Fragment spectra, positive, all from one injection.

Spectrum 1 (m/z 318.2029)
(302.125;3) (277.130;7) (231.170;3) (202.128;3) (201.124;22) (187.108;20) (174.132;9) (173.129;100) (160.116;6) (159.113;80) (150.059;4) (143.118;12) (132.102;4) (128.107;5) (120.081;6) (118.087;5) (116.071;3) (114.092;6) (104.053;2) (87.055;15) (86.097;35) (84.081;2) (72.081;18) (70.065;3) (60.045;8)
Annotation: Tentatively Ser-Val-Leu, CC(C)CC(NC(=O)C(NC(=O)C(N)CO)C(C)C)C(=O)O or a related isomer (C14H27N3O5, [M+H]+). RT 2.1 min.
Ranked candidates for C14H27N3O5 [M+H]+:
Ser-Val-Ile, CCC(C)C(NC(=O)C(NC(=O)C(N)CO)C(C)C)C(=O)O (20%)
Ser-Val-Leu, CC(C)CC(NC(=O)C(NC(=O)C(N)CO)C(C)C)C(=O)O (15%)
Ser-Leu-Val, CC(C)CC(NC(=O)C(N)CO)C(=O)NC(C(=O)O)C(C)C (7%)
something else (58%)

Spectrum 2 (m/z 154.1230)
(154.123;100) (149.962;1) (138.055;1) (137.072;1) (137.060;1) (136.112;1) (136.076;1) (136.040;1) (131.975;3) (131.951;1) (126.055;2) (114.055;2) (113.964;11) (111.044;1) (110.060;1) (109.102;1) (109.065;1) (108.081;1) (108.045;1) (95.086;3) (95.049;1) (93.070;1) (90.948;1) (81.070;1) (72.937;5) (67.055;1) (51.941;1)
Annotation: Reads as inorganic or metal-containing ion. RT 2.1 min.

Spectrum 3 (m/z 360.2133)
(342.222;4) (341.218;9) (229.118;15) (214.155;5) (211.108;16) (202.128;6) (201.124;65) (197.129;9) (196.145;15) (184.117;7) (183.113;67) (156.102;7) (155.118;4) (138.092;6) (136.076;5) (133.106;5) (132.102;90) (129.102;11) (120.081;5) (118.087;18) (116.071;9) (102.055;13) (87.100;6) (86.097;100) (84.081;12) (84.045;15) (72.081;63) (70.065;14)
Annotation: Tentatively Glu-Val-Ile, CCC(C)C(NC(=O)C(NC(=O)C(N)CCC(=O)O)C(C)C)C(=O)O or a related isomer (C16H29N3O6, [M+H]+). RT 2.1 min.
Ranked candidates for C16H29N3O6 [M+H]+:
Glu-Val-Ile, CCC(C)C(NC(=O)C(NC(=O)C(N)CCC(=O)O)C(C)C)C(=O)O (25%)
Glu-Val-Leu, CC(C)CC(NC(=O)C(NC(=O)C(N)CCC(=O)O)C(C)C)C(=O)O (13%)
something else (62%)

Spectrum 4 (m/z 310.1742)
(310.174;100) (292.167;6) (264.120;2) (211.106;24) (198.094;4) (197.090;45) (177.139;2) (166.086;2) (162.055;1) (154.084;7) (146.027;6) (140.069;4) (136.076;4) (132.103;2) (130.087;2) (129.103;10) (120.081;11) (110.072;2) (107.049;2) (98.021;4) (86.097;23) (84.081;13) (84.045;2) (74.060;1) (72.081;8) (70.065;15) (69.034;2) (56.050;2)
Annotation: Ion C13H25N3NaO4+, likely [M+Na]+ of C13H25N3O4; structure open. RT 2.1 min.
Ranked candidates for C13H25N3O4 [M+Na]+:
Ile-Gly-Val, CCC(C)C(N)C(=O)NCC(=O)NC(C(=O)O)C(C)C (13%)
something else (87%)

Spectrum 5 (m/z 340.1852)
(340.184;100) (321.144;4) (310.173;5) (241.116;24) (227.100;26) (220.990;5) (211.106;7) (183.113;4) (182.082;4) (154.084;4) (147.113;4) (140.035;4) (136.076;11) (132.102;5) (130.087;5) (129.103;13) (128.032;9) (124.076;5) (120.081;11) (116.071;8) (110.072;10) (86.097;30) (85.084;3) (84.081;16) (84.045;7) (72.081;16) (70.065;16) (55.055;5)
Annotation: Best ion formula, uncertain: C14H27N3NaO5+. A better scan would help confirm this. RT 2.1 min.

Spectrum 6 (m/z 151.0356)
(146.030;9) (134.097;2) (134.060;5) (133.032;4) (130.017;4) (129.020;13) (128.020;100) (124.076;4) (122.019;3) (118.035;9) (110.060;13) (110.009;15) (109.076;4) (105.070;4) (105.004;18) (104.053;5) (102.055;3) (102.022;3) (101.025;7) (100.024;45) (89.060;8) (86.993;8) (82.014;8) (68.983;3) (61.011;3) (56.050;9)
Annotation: Reads as magnesium adduct ion (MgC5H7N2O2+). RT 2.1 min.

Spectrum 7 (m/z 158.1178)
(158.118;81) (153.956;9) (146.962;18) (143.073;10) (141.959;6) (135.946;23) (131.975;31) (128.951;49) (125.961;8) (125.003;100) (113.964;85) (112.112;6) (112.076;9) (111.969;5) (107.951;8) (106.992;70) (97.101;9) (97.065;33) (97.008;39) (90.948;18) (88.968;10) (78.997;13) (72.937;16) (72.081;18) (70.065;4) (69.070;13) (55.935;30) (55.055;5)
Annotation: Ion C8H16NO2+, likely [M+H]+ of C8H15NO2; structure open. Much of the strong signal is not assigned to this ion. RT 2.1 min.

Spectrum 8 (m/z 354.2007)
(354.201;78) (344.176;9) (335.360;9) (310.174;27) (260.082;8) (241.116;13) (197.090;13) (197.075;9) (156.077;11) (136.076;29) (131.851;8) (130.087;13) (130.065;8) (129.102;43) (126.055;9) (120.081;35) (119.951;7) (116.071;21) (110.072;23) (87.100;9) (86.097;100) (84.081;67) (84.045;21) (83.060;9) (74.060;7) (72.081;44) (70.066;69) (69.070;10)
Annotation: Ion C15H29N3NaO5+, likely [M+Na]+ of C15H29N3O5; structure open. RT 2.1 min.

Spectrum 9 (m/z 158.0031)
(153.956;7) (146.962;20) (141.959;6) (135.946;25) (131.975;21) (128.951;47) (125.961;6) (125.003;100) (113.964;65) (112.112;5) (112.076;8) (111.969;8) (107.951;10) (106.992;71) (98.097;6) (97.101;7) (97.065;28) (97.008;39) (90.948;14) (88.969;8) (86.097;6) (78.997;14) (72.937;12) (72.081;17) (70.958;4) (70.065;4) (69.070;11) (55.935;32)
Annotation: Reads as iron adduct ion (FeC5H10O2+). A better scan would help confirm this. RT 2.2 min.

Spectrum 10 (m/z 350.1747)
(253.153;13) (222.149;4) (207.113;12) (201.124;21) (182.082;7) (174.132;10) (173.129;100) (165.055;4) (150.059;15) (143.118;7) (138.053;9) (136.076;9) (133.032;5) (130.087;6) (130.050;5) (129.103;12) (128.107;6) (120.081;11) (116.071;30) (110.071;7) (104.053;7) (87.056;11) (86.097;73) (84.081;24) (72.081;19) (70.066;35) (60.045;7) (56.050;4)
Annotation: Ion C14H28N3O5S+, likely [M+H]+ of C14H27N3O5S; structure open. RT 2.2 min.
Ranked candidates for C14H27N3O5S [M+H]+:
Ser-Ile-Met, CCC(C)C(NC(=O)C(N)CO)C(=O)NC(CCSC)C(=O)O (30%)
Ser-Leu-Met, CSCCC(NC(=O)C(CC(C)C)NC(=O)C(N)CO)C(=O)O (16%)
something else (54%)

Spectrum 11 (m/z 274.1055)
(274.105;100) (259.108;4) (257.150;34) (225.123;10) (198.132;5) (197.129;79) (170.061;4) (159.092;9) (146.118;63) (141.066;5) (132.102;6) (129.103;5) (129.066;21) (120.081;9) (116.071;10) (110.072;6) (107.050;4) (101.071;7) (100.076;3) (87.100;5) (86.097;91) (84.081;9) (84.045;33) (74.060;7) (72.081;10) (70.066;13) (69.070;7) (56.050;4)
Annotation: The ion is C13H17NNaO4+. Another ion of the same compound would help confirm this. RT 2.2 min.

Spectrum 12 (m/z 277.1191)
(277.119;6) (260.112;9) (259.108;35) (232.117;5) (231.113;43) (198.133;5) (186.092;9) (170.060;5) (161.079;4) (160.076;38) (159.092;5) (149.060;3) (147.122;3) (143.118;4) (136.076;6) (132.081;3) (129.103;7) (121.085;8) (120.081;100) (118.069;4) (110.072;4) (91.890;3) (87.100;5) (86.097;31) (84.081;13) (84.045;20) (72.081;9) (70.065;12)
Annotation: Tentatively 3-(5-benzyl-3,6-dioxopiperazin-2-yl)propanoic acid, O=C(O)CCC1NC(=O)C(Cc2ccccc2)NC1=O or a related isomer (C14H16N2O4, [M+H]+). RT 2.2 min.
Ranked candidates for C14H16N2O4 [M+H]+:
3-(5-benzyl-3,6-dioxopiperazin-2-yl)propanoic acid, O=C(O)CCC1NC(=O)C(Cc2ccccc2)NC1=O (62%)
something else (38%)

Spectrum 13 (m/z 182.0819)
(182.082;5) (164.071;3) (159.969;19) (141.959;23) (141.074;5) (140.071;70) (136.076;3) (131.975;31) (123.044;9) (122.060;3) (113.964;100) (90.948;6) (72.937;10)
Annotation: Ion C9H12NO3+, likely [M+H]+ of C9H11NO3; structure open. Much of the strong signal is not assigned to this ion. RT 2.2 min.

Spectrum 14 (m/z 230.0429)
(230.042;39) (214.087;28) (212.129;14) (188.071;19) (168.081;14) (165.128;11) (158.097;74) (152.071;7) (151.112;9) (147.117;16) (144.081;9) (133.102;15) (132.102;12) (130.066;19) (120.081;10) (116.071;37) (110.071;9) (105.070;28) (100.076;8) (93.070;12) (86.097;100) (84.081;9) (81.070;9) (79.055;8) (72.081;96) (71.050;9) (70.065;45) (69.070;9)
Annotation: Best ion formula, uncertain: C10H9NNaO4+. Another ion of the same compound would help confirm this. Much of the strong signal is not assigned to this ion. RT 2.2 min.

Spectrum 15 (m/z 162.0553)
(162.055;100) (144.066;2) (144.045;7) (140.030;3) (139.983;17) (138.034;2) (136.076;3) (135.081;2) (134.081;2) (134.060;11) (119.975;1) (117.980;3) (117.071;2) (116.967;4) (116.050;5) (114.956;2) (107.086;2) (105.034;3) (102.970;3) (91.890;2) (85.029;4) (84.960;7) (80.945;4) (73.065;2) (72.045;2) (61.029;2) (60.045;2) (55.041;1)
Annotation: Ion C9H8NO2+, likely [M+H]+ of C9H7NO2; structure open. RT 2.2 min.

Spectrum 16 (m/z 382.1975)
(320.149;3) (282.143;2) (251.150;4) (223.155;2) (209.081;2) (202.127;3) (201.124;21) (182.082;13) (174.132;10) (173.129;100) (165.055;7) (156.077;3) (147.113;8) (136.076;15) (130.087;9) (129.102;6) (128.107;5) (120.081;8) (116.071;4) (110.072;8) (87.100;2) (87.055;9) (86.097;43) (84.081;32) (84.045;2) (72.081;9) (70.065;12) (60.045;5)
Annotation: Ion C18H28N3O6+, likely [M+H]+ of C18H27N3O6; structure open. RT 2.3 min.
Ranked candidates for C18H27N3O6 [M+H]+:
Ser-Leu-Tyr, CC(C)CC(NC(=O)C(N)CO)C(=O)NC(Cc1ccc(O)cc1)C(=O)O (30%)
Ser-Ile-Tyr, CCC(C)C(NC(=O)C(N)CO)C(=O)NC(Cc1ccc(O)cc1)C(=O)O (12%)
something else (58%)

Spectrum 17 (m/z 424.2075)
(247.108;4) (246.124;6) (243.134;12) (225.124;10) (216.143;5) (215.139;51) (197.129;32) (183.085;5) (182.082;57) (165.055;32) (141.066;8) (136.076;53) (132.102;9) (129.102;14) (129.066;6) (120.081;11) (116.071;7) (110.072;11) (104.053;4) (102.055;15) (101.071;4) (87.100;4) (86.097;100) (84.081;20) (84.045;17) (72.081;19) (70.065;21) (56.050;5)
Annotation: Tentatively Glu-Leu-Tyr, CC(C)CC(NC(=O)C(N)CCC(=O)O)C(=O)NC(Cc1ccc(O)cc1)C(=O)O or a related isomer (C20H29N3O7, [M+H]+). Class: Polypeptides. RT 2.3 min.
Ranked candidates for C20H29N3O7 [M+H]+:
Glu-Leu-Tyr, CC(C)CC(NC(=O)C(N)CCC(=O)O)C(=O)NC(Cc1ccc(O)cc1)C(=O)O (7%)
Leu-Glu-Tyr, CC(C)CC(N)C(=O)NC(CCC(=O)O)C(=O)NC(Cc1ccc(O)cc1)C(=O)O (5%)
Glu-Ile-Tyr, CCC(C)C(NC(=O)C(N)CCC(=O)O)C(=O)NC(Cc1ccc(O)cc1)C(=O)O (4%)
Ile-Glu-Tyr, CCC(C)C(N)C(=O)NC(CCC(=O)O)C(=O)NC(Cc1ccc(O)cc1)C(=O)O (3%)
something else (81%)

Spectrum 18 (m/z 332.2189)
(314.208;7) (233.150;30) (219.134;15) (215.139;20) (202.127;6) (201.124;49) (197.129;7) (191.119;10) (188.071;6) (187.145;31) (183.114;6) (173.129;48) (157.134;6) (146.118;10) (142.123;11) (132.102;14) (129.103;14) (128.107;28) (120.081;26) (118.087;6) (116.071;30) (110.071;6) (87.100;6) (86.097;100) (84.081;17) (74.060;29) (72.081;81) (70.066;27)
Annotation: Ion C15H30N3O5+, likely [M+H]+ of C15H29N3O5; structure open. RT 2.3 min.
Ranked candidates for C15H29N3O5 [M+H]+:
Leu-Thr-Val, CC(C)CC(N)C(=O)NC(C(=O)NC(C(=O)O)C(C)C)C(C)O (7%)
Val-Thr-Leu, CC(C)CC(NC(=O)C(NC(=O)C(N)C(C)C)C(C)O)C(=O)O (7%)
something else (86%)

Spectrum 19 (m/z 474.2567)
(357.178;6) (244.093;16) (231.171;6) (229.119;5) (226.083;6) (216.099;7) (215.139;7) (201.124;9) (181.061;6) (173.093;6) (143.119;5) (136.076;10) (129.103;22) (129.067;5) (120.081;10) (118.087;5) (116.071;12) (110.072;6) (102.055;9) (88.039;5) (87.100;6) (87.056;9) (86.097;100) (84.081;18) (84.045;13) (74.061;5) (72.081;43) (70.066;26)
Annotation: Ion C20H36N5O8+, likely [M+H]+ of C20H35N5O8; structure open. A better scan would help confirm this. RT 2.3 min.

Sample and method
Organism: Homo sapiens
Mass spectrometer: Q Exactive
Preparation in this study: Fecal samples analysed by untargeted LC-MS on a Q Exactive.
Clinical group: inflammatory bowel disease
Material: feces
Dataset: IBD Stool Samples Metabolomics
